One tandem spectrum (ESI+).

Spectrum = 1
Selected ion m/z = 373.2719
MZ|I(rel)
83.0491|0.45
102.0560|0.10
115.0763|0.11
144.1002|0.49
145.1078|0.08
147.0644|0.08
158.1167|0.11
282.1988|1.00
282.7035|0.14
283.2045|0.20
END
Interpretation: No annotation. It comes off at 1.6 min.

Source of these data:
Organism or sample type: Homo sapiens
MS platform: maXis
Sample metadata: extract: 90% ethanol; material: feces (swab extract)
Dataset: AMG 500 09202016
MassIVE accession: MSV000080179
